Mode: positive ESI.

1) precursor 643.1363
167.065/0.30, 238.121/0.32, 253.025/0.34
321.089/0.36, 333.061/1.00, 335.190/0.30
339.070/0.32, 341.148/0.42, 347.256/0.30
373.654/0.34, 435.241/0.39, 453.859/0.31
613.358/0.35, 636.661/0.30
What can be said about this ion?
Ion formula probably C24H28N8NaO8S2+. Another ion of the same compound would help confirm this. Observed at 3.5 min.

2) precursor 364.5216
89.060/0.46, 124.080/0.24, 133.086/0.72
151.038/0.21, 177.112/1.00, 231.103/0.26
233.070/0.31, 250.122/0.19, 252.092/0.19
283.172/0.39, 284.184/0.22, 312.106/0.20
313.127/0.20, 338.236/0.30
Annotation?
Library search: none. No confident formula. By mass alone: 89.060 C4H9O2+. Observed at 3.5 min.

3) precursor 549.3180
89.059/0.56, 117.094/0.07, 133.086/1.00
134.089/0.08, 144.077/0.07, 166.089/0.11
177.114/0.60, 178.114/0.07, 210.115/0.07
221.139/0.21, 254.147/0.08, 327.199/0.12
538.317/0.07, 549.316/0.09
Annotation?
Ion formula probably C23H49O14+. A better scan would help confirm this. Estimated probability 0.68. Observed at 3.5 min.
Peak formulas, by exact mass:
  89.059 C4H9O2+
  133.086 C6H13O3+
  177.114 C8H17O4+
  221.139 C10H21O5+
  327.199 C14H31O8+
  549.316 C23H49O14+ (precursor)
Possible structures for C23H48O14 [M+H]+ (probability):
  OCCOCCOCCOCCOCCOC(CO)(CO)OCCOCCOCCOCCOCCO: 25%
  none of these: 75%

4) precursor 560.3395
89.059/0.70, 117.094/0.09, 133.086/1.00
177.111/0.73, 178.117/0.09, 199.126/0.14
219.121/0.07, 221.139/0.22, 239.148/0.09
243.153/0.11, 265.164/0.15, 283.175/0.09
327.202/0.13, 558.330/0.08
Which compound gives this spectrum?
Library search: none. No confident formula. By mass alone: 89.059 C4H9O2+. Observed at 3.5 min.

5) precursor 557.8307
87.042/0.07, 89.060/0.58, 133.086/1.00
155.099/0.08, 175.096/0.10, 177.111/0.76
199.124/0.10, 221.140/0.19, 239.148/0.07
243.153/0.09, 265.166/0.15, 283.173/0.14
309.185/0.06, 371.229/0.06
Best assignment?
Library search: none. No confident formula. By mass alone: 89.060 C4H9O2+, 87.042 C4H7O2+. Observed at 3.6 min.

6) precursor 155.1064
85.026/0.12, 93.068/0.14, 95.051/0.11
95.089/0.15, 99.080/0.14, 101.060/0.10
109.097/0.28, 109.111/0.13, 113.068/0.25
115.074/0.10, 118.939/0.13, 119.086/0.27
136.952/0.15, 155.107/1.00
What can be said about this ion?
The ion is C9H15O2+. Observed at 3.6 min.

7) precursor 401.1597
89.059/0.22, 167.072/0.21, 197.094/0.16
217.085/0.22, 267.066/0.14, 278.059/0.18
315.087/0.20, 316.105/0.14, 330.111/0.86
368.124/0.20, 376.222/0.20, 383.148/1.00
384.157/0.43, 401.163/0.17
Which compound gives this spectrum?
Ion formula probably C22H25O7+. Estimated probability 0.82. Observed at 3.7 min.
Peak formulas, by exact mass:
  89.059 C4H9O2+
  167.072 C9H11O3+
  197.094 C14H13O+
  217.085 C13H13O3+
  267.066 C16H11O4+
  315.087 C17H15O6+ (loss of C5H10O)
  383.148 C22H23O6+ (loss of H2O)
  401.163 C22H25O7+ (precursor)

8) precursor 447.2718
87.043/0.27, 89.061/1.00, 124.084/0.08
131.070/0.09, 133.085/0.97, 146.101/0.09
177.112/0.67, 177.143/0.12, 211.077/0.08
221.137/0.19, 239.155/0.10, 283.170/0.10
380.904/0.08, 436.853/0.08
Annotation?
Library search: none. Formula candidates: C21H39N2O8+, score 0.10. By mass alone: 89.061 C4H9O2+, 87.043 C4H7O2+. Observed at 3.7 min.

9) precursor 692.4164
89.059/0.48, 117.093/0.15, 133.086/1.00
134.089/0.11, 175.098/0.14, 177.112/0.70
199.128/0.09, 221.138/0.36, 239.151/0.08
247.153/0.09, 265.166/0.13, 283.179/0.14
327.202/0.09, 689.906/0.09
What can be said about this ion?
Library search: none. No confident formula. By mass alone: 117.093 C6H13O2+, 89.059 C4H9O2+. Observed at 3.7 min.

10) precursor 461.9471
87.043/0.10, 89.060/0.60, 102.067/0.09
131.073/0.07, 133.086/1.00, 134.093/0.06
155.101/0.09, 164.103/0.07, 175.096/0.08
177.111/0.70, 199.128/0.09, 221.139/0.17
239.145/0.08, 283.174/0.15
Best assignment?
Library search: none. No confident formula. By mass alone: 89.060 C4H9O2+, 87.043 C4H7O2+. Observed at 3.7 min.

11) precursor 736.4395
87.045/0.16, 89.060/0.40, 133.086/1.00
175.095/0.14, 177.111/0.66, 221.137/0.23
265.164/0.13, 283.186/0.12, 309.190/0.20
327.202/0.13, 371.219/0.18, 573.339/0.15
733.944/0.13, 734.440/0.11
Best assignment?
Ion formula probably C32H66NO17+. The call may need more than this one scan. Estimated probability 0.53. Observed at 3.8 min.
Peak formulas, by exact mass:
  87.045 C4H7O2+
  89.060 C4H9O2+
  133.086 C6H13O3+
  175.095 C8H15O4+
  177.111 C8H17O4+
  221.137 C10H21O5+
  265.164 C12H25O6+
  309.190 C14H29O7+
  327.202 C14H31O8+
  371.219 C23H31O4+

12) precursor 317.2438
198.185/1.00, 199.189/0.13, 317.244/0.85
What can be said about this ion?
[M+H]+ of C16H32N2O4, probably 2-[2-(decanoylamino)ethyl-(2-hydroxyethyl)amino]acetic acid, CCCCCCCCCC(=O)NCCN(CCO)CC(=O)O. Class: Carboxylic acids and derivatives. Estimated probability 0.77. Observed at 3.9 min.
Peak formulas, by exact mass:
  198.185 C12H24NO+ (*CCNC(=O)CCCCCCCCC)
  317.244 C16H33N2O4+ (precursor)
Possible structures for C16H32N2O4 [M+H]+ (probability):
  2-[2-(decanoylamino)ethyl-(2-hydroxyethyl)amino]acetic acid, CCCCCCCCCC(=O)NCCN(CCO)CC(=O)O: 77%
  none of these: 23%

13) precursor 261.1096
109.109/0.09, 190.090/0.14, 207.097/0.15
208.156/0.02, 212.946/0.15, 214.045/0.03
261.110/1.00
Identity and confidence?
Ion formula probably C13H18NaO4+. A better scan would help confirm this. Observed at 4.0 min.

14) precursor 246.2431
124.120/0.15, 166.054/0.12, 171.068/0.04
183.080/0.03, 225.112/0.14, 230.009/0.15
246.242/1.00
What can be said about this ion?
Ion formula probably C14H32NO2+. A better scan would help confirm this. Observed at 4.1 min.

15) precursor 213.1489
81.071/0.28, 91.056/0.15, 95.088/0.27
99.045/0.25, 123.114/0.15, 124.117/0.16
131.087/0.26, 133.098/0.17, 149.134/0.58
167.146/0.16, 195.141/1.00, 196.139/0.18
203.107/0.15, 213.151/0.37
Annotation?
Ion formula probably C12H21O3+. Observed at 4.2 min.

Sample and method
Species: Homo sapiens
MS platform: maXis
Preparation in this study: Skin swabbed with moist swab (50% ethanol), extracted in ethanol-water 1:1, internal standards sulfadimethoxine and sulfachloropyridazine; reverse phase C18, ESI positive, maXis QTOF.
This injection: extract: ethanol-water 1:1; clinical group: healthy; method: C18 reverse phase, ESI positive, maXis; material: facial skin swab
Title: Shiseido skin samples
Repository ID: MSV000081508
